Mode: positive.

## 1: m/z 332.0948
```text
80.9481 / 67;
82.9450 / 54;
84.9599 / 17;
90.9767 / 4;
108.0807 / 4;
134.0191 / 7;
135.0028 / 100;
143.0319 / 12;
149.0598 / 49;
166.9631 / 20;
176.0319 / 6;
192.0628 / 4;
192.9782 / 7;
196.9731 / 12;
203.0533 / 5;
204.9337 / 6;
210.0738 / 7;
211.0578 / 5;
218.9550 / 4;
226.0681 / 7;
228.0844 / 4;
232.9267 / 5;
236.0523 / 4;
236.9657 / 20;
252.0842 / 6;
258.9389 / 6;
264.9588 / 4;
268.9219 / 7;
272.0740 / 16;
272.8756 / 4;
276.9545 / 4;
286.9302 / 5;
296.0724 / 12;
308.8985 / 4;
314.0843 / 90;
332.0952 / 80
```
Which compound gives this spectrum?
Best ion formula, uncertain: C11H19NNaO9+. Much of the strong signal is not assigned to this ion. Retention time: 17 s.

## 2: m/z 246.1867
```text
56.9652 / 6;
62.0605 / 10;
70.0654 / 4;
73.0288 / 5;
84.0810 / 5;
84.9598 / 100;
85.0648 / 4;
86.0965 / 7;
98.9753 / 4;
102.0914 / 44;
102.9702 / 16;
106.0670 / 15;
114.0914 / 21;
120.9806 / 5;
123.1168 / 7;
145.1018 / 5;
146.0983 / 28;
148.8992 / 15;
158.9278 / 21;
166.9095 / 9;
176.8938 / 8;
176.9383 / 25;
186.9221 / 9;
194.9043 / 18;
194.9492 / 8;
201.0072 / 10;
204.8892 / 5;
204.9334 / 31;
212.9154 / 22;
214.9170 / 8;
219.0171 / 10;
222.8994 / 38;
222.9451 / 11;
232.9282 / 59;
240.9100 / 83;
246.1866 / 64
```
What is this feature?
Low-mass fragments fit 123.1168 C9H15+, 114.0914 C6H12NO+, 102.0914 C5H12NO+, 86.0965 C5H12N+, 84.0810 C5H10N+, 62.0605 C2H8NO+. Formula: undetermined. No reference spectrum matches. Retention time: 18 s.

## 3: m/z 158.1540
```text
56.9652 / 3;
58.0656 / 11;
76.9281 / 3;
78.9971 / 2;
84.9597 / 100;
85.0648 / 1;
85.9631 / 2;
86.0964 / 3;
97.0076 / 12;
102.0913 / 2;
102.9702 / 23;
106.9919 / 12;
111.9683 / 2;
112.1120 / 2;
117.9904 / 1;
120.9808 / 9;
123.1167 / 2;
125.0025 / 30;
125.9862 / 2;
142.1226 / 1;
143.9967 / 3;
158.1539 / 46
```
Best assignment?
Best ion formula, uncertain: C9H20NO+. Much of the strong signal is not assigned to this ion. Retention time: 18 s.

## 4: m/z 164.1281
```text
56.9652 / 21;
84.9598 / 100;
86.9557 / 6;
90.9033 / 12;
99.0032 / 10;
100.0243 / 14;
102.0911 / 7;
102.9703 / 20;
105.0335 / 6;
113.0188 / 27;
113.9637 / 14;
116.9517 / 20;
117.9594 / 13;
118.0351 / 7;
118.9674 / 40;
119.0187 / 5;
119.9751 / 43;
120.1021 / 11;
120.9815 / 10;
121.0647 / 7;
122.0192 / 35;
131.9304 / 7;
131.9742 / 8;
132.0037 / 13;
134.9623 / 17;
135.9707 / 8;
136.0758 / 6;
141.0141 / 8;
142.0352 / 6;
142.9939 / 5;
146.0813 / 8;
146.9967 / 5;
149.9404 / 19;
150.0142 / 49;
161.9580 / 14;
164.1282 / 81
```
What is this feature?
The ion is C7H18NO3+. This scan alone may not settle the call. Much of the strong signal is not assigned to this ion. Retention time: 18 s.

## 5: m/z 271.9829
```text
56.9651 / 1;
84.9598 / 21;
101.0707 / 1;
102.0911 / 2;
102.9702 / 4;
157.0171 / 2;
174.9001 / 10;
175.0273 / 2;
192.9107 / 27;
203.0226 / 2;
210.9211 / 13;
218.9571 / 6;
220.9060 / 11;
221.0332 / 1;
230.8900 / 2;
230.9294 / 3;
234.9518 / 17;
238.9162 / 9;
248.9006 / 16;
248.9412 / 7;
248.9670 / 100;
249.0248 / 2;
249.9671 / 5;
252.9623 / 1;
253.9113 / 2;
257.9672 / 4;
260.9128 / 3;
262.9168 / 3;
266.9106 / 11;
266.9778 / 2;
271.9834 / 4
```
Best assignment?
Likely inorganic or metal-containing ion. Confidence 0.80. Retention time: 24 s.

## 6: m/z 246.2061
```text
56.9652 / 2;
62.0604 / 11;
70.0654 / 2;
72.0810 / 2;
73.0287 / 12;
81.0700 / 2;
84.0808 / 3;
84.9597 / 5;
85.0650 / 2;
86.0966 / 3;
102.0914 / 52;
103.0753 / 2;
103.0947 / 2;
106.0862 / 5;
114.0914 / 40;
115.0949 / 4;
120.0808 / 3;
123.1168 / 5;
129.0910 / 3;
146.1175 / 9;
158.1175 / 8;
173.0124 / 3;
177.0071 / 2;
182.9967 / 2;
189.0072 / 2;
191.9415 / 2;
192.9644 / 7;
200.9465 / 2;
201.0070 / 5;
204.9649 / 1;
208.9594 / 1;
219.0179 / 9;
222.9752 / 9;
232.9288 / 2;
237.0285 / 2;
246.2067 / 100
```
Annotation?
C13H28NO3+; most likely C13H27NO3 as [M+H]+. No structure assigned. Confidence 0.79. Retention time: 24 s.
Peaks: 246.2067 C13H28NO3+ (precursor); 158.1175 C8H16NO2+; 146.1175 C7H16NO2+; 129.0910 C7H13O2+; 123.1168 C9H15+; 120.0808 C8H10N+; 114.0914 C6H12NO+; 106.0862 C4H12NO2+; 103.0753 C5H11O2+; 102.0914 C5H12NO+; 86.0966 C5H12N+; 84.0808 C5H10N+; 73.0287 C3H5O2+; 70.0654 C4H8N+; 62.0604 C2H8NO+

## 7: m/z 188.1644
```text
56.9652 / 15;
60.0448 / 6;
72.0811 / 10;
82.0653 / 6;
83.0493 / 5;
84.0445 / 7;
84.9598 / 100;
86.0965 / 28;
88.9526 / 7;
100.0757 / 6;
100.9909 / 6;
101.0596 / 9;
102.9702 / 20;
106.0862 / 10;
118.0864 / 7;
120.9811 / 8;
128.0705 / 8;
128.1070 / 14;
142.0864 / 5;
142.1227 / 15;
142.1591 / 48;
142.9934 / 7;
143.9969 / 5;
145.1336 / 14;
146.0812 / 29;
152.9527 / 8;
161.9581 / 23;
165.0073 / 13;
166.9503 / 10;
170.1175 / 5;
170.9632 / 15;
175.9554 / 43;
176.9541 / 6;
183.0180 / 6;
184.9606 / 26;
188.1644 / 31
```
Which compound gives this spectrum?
C10H22NO2+; most likely C10H21NO2 as [M+H]+. No structure assigned. Much of the strong signal is not assigned to this ion. Retention time: 31 s.

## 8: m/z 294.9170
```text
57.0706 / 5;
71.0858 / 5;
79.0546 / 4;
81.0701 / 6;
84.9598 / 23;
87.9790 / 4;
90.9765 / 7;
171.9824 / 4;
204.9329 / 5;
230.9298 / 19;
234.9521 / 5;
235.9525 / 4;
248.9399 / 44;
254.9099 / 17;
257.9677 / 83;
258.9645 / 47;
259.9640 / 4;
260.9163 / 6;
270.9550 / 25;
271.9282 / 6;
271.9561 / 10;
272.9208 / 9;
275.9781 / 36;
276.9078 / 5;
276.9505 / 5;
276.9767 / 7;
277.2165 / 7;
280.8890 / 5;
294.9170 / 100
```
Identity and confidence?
Likely inorganic or metal-containing ion. Confidence 0.80. Retention time: 31 s.

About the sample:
MS platform: Q Exactive
Study design: Untargeted metabolomics of stool from healthy participants, part of a study of eating behavior development.
Method: C18 RP-UHPLC, Q Exactive, positive mode
Run type: blank
Dataset: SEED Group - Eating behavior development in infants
